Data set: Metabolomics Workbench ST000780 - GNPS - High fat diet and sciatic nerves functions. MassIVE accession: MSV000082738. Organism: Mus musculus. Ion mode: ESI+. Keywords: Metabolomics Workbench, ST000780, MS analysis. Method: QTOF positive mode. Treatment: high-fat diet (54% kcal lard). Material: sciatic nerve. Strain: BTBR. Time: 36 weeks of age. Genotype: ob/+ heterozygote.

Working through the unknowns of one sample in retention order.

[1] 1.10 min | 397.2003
69.0346 -> 23
83.0512 -> 27
85.0286 -> 17
91.0552 -> 16
99.0462 -> 10
107.0874 -> 25
111.0435 -> 11
117.0690 -> 11
119.0864 -> 658 <C9H11+>
129.0562 -> 26
133.0653 -> 34 <C9H9O+>
135.0807 -> 62 <C9H11O+>
149.0229 -> 22
149.0944 -> 13
171.1175 -> 25
199.1094 -> 17
207.1027 -> 40 <C12H15O3+>
217.1236 -> 10
256.9705 -> 13
263.1277 -> 604 <C15H19O4+>
337.2033 -> 14
397.2006 -> 999 <precursor>
Assignment: Composition C24H29O5+; not identified further. Estimated probability 0.94.
Ranked candidates for C24H30O6 [M+H-H2O]+: Dimethyldibenzylidene sorbitol, Cc1ccc(C2OC3COC(c4ccc(C)c(C)c4)OC3C(C(O)CO)O2)cc1C: 21%; Cc1ccc(C)c(C2OC3COC(c4cc(C)ccc4C)OC3C(C(O)CO)O2)c1: 4%; not listed: 75%

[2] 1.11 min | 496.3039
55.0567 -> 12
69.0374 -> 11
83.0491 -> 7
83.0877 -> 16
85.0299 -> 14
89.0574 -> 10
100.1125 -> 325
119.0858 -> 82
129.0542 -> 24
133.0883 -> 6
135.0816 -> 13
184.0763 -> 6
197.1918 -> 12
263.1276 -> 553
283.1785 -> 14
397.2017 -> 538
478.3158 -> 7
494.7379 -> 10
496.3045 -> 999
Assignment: By mass alone: 119.0858 C9H11+, 100.1125 C6H14N+. Formula candidates: C30H42NO5+ 0.36; C23H47NO8P+ 0.22.

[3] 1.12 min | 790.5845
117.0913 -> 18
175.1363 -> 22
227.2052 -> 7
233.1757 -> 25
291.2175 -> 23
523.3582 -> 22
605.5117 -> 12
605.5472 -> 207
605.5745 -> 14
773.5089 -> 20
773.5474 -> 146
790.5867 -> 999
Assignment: Best ion formula, uncertain: C39H84NO14+. A better scan would help confirm this.

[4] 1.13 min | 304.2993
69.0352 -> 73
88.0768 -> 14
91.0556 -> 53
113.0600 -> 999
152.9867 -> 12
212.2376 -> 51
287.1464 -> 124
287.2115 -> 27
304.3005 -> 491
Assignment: Composition C21H38N+; not identified further. A better scan would help confirm this. Some main peaks are unassigned, so the spectrum may be mixed.

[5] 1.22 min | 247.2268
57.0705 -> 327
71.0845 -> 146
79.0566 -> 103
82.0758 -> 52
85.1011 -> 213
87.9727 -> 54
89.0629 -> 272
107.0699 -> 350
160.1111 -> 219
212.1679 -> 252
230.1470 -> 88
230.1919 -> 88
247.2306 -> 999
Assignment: By mass alone: 107.0699 C4H11O3+, 85.1011 C6H13+, 57.0705 C4H9+.

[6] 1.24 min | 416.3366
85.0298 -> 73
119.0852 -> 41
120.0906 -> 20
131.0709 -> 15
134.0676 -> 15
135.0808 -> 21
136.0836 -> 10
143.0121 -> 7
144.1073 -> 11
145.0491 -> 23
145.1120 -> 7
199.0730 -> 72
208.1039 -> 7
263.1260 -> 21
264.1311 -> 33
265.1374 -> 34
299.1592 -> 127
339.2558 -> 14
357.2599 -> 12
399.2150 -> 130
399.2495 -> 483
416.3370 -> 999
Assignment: Best ion formula, uncertain: C23H46NO5+.

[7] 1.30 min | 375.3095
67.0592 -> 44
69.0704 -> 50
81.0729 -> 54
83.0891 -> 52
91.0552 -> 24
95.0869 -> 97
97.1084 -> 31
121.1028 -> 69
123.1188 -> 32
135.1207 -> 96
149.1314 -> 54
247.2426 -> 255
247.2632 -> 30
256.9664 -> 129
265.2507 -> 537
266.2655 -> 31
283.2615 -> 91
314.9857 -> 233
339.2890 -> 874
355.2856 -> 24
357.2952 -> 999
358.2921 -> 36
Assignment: Composition C21H43O5+; not identified further. Another ion of the same compound would help confirm this.

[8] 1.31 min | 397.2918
83.0515 -> 11
91.0544 -> 12 <C7H7+>
95.0486 -> 14 <C6H7O+>
101.0252 -> 24
105.0720 -> 10
107.0862 -> 46 <C8H11+>
111.0452 -> 13 <C6H7O2+>
119.0868 -> 154 <C9H11+>
129.0562 -> 19
133.0652 -> 70 <C9H9O+>
135.0806 -> 147 <C9H11O+>
145.0997 -> 17
149.0985 -> 28
157.0996 -> 17
161.0964 -> 12 <C11H13O+>
171.1162 -> 12 <C13H15+>
173.0969 -> 17
199.1105 -> 29
207.1022 -> 117
263.1284 -> 149
380.3001 -> 16
397.2932 -> 999 <precursor>
Assignment: A weak lead: MG 18:0;O, C21H42O5, [M+Na]+. Another ion of the same compound would help confirm this. Estimated probability 0.61.

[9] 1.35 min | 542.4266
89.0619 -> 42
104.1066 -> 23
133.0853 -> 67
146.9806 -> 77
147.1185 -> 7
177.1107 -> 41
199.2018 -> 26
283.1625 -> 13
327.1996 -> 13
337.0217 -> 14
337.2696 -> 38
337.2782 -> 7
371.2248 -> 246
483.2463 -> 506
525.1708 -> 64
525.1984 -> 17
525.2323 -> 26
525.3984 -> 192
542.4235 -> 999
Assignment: Composition C27H60NO9+; not identified further. A better scan would help confirm this.

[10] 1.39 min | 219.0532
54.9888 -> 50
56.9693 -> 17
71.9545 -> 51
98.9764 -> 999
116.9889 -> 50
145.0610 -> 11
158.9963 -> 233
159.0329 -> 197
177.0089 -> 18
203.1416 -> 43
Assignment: Likely metal adduct ion. Estimated probability 0.60.

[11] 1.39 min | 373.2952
69.0724 -> 36
71.0853 -> 24
83.0851 -> 32
85.0281 -> 22
95.0863 -> 35
97.1028 -> 27
109.0996 -> 35
113.0992 -> 24
119.0898 -> 23
125.1292 -> 22
135.1201 -> 28
137.1306 -> 23
161.1308 -> 28
245.2226 -> 65
253.2560 -> 23
263.2342 -> 63
271.9358 -> 35
281.2490 -> 229 <C18H33O2+>
299.2493 -> 23
355.2849 -> 999 <C21H39O4+>
356.1133 -> 62
356.1958 -> 25
Assignment: Best ion formula, uncertain: C21H41O5+. A better scan would help confirm this. Estimated probability 0.76.

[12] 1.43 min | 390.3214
71.0881 -> 12
81.0713 -> 17
83.0872 -> 12
95.0866 -> 18
97.1013 -> 12
109.1019 -> 13
123.1164 -> 13
133.1008 -> 12
141.1277 -> 14
149.1327 -> 12
155.1428 -> 32
195.0374 -> 10
196.0397 -> 13
235.2434 -> 15
245.2251 -> 39
253.2530 -> 28
263.2358 -> 44 <C18H31O+>
281.2477 -> 145 <C18H33O2+>
299.2574 -> 18
355.2844 -> 999 <C21H39O4+>
373.2946 -> 177 <C21H41O5+>
390.3208 -> 73 <precursor>
Assignment: C21H44NO5+; most likely C21H40O5 as [M+NH4]+. No structure assigned. Class: Glycerolipids. Estimated probability 0.99.

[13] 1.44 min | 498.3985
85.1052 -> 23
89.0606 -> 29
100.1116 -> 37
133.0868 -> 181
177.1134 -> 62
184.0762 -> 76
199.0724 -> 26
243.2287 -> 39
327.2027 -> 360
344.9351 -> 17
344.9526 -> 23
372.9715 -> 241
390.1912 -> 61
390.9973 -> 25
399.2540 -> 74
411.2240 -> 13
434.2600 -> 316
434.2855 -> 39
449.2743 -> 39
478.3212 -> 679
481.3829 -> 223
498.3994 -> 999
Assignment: C25H56NO8+; most likely C25H52O8 as [M+NH4]+. No structure assigned.

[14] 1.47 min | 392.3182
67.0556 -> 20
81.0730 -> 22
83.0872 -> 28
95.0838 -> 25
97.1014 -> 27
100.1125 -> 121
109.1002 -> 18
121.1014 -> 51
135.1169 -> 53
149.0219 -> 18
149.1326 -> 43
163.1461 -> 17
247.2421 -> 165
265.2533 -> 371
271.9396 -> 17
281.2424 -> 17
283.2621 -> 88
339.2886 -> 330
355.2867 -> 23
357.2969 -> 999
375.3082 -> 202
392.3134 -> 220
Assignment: Best ion formula, uncertain: C21H44NO5+. What was isolated is the M+2 isotope of that ion.

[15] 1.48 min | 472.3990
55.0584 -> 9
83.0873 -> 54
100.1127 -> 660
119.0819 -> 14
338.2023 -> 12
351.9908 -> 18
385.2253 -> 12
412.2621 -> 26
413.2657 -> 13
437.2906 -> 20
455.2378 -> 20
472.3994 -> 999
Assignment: By mass alone: 100.1127 C6H14N+. Formula candidates: C27H54NO5+ 0.40.
